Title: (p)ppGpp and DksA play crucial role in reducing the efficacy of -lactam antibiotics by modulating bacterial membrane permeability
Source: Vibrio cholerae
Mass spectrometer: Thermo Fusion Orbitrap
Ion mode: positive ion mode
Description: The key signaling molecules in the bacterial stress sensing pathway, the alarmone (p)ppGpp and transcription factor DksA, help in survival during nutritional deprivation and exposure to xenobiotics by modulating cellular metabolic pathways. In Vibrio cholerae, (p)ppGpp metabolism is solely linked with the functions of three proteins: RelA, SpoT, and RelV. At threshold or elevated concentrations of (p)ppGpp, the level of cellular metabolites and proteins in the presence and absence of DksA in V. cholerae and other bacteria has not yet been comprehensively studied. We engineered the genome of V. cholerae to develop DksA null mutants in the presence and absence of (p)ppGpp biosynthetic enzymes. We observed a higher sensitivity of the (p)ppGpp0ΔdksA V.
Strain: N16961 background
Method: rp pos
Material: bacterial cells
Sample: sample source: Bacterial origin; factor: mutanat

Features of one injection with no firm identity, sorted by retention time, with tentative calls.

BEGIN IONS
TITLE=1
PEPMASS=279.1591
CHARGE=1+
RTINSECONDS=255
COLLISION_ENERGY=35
149.0239 100 C8H5O3+
57.0702 12 C4H9+
219.0576 6
121.0288 4 C7H5O2+
END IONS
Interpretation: Likely Dibutyl phthalate, CCCCOC(=O)c1ccccc1C(=O)OCCCC or a close isomer (C16H22O4, [M+H]+). Confidence 0.82.
Ranked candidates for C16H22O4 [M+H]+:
  Dibutyl phthalate, CCCCOC(=O)c1ccccc1C(=O)OCCCC: 82%
  Diisobutyl phthalate, CC(C)COC(=O)c1ccccc1C(=O)OCC(C)C: 6%
  not listed: 12%

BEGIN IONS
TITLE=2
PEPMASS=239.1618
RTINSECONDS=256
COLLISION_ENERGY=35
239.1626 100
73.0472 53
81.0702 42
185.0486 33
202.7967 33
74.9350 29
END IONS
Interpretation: Likely siloxane background ion. A better scan would help confirm this. Confidence 0.93. The spectrum may be mixed.

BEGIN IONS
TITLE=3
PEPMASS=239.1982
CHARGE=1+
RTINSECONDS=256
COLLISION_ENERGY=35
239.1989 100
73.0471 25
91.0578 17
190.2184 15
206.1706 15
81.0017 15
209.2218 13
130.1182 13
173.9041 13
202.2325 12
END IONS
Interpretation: Likely siloxane background ion. A better scan would help confirm this. Confidence 0.93.

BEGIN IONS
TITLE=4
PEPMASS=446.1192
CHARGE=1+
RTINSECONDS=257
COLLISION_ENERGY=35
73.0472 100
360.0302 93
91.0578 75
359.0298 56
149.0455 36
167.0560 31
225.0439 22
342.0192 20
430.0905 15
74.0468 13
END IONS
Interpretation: Likely siloxane background ion. Confidence 0.95.

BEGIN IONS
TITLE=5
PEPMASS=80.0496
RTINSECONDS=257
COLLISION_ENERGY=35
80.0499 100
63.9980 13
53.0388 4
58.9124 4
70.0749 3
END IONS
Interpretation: Ion formula probably C5H6N+.

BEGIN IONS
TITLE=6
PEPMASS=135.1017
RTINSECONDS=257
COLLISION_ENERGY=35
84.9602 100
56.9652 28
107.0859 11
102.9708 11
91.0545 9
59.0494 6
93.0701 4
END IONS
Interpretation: Ion formula probably C6H15O3+. Much of the strong signal is not assigned to this ion. The spectrum may be mixed.

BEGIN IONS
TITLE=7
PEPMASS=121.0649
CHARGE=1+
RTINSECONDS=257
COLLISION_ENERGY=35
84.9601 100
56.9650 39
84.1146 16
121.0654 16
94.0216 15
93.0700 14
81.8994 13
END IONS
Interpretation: Composition C8H9O+; not identified further. May be an in-source fragment. Much of the strong signal is not assigned to this ion. The spectrum may be mixed.

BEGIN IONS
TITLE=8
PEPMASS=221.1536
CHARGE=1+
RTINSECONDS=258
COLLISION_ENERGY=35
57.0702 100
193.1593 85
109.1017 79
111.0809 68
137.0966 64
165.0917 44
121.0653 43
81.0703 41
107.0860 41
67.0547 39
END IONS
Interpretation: The ion at 111.0809 would be the monomer if this is a proton-bound dimer. Precursor loses CO to 193.1593, C4H8 to 165.0917. Low-mass fragments fit 137.0966 C9H13O+, 121.0653 C8H9O+, 111.0809 C7H11O+, 109.1017 C8H13+, 107.0860 C8H11+, 81.0703 C6H9+, 67.0547 C5H7+, 57.0702 C4H9+. No formula scored well. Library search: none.

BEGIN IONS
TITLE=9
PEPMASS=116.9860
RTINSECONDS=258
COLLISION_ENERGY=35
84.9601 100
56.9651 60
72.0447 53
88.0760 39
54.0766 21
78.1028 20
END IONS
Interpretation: Likely inorganic or metal-containing ion. A better scan would help confirm this. Confidence 0.78.

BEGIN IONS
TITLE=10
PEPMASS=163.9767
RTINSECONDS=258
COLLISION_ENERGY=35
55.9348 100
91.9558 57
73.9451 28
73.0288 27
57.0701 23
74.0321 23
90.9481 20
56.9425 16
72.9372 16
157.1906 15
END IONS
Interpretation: Likely inorganic or metal-containing ion. Confidence 0.80.

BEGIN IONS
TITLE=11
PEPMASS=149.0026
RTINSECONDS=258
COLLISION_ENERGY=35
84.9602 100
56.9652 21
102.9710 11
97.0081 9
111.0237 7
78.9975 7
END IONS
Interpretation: Probably not a sample metabolite as such: calcium adduct ion, CaC5H5N2O+. Confidence 0.70.

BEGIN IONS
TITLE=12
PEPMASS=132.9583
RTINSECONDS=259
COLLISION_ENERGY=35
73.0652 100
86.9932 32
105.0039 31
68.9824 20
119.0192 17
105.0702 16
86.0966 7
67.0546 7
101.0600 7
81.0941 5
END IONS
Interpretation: No formula scored well. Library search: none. The spectrum may be mixed.

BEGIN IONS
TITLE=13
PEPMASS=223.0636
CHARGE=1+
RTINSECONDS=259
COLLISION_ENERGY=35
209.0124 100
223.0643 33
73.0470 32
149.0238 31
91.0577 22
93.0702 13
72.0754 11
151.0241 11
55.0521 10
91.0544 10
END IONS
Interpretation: Low-mass fragments fit 93.0702 C7H9+, 91.0544 C7H7+. No formula scored well. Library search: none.

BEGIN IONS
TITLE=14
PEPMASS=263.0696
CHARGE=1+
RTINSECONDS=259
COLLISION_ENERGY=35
59.0494 100 C3H7O+
142.0328 57 C6H8NOS+
156.0733 42
66.9841 40
245.1893 36
END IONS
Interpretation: Composition C9H15N2O5S+; not identified further. Class: Carboxylic acids and derivatives. A better scan would help confirm this. Confidence 0.97.
Ranked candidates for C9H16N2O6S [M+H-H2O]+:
  O=C(O)CCC(O)NC(CS)C(=O)NCC(=O)O (in silico): 14%
  not listed: 86%

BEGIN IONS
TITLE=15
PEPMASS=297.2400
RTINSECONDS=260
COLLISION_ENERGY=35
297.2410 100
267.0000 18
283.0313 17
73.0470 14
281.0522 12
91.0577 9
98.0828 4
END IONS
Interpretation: Composition C16H34NaO3+; not identified further. Another ion of the same compound would help confirm this.

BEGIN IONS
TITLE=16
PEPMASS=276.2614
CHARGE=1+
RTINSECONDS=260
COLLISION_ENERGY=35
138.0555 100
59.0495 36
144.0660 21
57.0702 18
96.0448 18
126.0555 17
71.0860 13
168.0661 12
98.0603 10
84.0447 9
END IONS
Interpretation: Composition C16H35O3+; not identified further. What was isolated is the M+1 isotope of that ion.

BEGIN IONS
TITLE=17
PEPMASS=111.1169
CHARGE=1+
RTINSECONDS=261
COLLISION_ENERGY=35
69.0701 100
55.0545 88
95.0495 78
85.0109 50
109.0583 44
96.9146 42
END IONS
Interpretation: Composition C8H15+; not identified further. A better scan would help confirm this.

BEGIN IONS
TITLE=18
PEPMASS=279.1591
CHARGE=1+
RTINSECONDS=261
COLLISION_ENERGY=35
149.0239 100 C8H5O3+
57.0702 12 C4H9+
219.0576 6
121.0286 4 C7H5O2+
END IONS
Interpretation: Likely Dibutyl phthalate, CCCCOC(=O)c1ccccc1C(=O)OCCCC or a close isomer (C16H22O4, [M+H]+). Confidence 0.82.
Ranked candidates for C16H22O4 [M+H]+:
  Dibutyl phthalate, CCCCOC(=O)c1ccccc1C(=O)OCCCC: 82%
  Diisobutyl phthalate, CC(C)COC(=O)c1ccccc1C(=O)OCC(C)C: 6%
  not listed: 12%

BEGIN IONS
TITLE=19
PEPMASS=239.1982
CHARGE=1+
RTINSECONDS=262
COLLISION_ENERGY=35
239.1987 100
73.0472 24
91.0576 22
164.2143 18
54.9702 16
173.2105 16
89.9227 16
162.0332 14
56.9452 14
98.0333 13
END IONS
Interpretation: Likely siloxane background ion. A better scan would help confirm this. Confidence 0.93.

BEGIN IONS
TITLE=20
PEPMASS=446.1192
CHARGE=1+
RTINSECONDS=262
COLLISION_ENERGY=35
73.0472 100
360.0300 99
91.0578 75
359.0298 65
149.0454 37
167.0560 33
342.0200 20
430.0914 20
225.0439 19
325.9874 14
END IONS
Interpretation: Likely siloxane background ion. Confidence 0.95.

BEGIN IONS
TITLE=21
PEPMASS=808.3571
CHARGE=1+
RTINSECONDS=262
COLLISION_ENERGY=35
173.0928 100 C7H13N2O3+
605.2798 44
128.0712 41 C6H10NO2+
302.1362 34 C12H20N3O6+
516.2316 30
239.1036 27 C11H15N2O4+
138.0553 16 C7H8NO2+
445.1948 13
462.2216 11
333.1777 10 C13H25N4O6+
END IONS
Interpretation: [M+H]+ of C32H53N7O17; a weak lead is CC(=O)NC1C(O)OC(CO)C(O)C1OC(C)C(=O)NC(C)C(=O)NC(CCC(=O)NC(CCCC(N)C(=O)O)C(=O)NC(C)C(=O)NC(C)C(=O)O)C(=O)O or something close to it. Confidence 0.63.
Ranked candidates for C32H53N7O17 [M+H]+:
  CC(=O)NC1C(O)OC(CO)C(O)C1OC(C)C(=O)NC(C)C(=O)NC(CCC(=O)NC(CCCC(N)C(=O)O)C(=O)NC(C)C(=O)NC(C)C(=O)O)C(=O)O: 63%
  not listed: 37%

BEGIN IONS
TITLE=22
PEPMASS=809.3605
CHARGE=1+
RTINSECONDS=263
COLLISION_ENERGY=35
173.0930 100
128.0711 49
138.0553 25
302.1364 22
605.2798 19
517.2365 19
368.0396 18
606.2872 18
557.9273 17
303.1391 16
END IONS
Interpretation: [M+H]+ of C32H53N7O17; a weak lead is CC(=O)NC1C(O)OC(CO)C(O)C1OC(C)C(=O)NC(C)C(=O)NC(CCC(=O)NC(CCCC(N)C(=O)O)C(=O)NC(C)C(=O)NC(C)C(=O)O)C(=O)O or something close to it. What was isolated is the M+1 isotope of that ion. Confidence 0.57.

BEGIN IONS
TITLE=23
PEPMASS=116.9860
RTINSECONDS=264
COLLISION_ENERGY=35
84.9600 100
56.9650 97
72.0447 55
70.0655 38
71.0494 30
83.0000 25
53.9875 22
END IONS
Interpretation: Likely inorganic or metal-containing ion. A better scan would help confirm this. Confidence 0.78.

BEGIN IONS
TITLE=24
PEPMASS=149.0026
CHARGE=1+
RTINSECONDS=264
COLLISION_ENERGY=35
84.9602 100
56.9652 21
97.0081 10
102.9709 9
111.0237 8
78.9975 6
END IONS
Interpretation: Probably not a sample metabolite as such: calcium adduct ion, CaC5H5N2O+. Confidence 0.70.

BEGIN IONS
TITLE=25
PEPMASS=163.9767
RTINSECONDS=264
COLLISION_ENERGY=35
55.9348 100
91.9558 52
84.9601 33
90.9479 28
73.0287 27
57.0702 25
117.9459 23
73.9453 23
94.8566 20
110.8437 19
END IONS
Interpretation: Likely inorganic or metal-containing ion. Confidence 0.80.

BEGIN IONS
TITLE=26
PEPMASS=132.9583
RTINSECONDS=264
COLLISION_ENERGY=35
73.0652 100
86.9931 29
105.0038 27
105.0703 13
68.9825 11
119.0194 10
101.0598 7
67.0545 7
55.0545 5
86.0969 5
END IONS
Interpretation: No formula scored well. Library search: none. The spectrum may be mixed.

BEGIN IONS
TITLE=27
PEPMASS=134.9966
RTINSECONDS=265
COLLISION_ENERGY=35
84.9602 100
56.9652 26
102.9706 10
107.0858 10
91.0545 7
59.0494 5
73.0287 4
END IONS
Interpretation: Likely inorganic or metal-containing ion. Confidence 0.80. The spectrum may be mixed.

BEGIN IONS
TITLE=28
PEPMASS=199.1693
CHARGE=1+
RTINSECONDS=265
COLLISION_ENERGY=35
69.0703 100 C5H9+
111.1173 28 C8H15+ (C4H8O2 lost)
55.0546 14 C4H7+
74.0967 8
83.0858 7 C6H11+
174.9856 5
57.0702 4 C4H9+
END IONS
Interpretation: C12H23O2+; most likely C12H22O2 as [M+H]+. No structure assigned. Confidence 0.88.

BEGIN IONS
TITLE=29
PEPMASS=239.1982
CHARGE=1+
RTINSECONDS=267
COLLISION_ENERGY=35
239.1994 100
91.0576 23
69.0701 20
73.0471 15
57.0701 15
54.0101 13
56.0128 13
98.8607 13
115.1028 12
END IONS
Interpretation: Composition C13H28NaO2+; not identified further. Another ion of the same compound would help confirm this.

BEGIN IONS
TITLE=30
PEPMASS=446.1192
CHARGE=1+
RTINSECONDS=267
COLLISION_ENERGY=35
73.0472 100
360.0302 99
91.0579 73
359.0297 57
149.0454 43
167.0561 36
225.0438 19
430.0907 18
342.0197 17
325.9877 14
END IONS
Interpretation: Likely siloxane background ion. Confidence 0.95.

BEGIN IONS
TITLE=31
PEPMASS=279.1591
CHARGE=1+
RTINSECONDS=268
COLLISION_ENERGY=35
149.0239 100 C8H5O3+
57.0703 10 C4H9+
70.0655 6
219.0574 4
121.0286 4 C7H5O2+
END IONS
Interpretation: Likely Dibutyl phthalate, CCCCOC(=O)c1ccccc1C(=O)OCCCC or a close isomer (C16H22O4, [M+H]+). Confidence 0.82.
Ranked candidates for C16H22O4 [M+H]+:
  Dibutyl phthalate, CCCCOC(=O)c1ccccc1C(=O)OCCCC: 82%
  Diisobutyl phthalate, CC(C)COC(=O)c1ccccc1C(=O)OCC(C)C: 6%
  not listed: 12%

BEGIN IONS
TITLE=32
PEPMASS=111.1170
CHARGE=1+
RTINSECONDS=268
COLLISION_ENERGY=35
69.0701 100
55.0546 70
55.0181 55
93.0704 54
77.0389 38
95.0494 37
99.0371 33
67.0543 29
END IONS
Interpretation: Composition C8H15+; not identified further.

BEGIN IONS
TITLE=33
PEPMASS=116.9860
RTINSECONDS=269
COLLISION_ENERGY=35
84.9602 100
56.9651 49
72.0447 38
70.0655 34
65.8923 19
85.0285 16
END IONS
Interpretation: Likely inorganic or metal-containing ion. A better scan would help confirm this. Confidence 0.78.

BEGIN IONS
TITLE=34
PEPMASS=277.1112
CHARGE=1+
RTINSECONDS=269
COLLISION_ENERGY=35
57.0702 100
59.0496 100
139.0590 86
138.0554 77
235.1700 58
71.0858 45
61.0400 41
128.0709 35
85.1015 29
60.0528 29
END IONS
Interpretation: Composition C11H18NO7+; not identified further. Class: Organooxygen compounds. What was isolated is the M+1 isotope of that ion. Confidence 0.98.
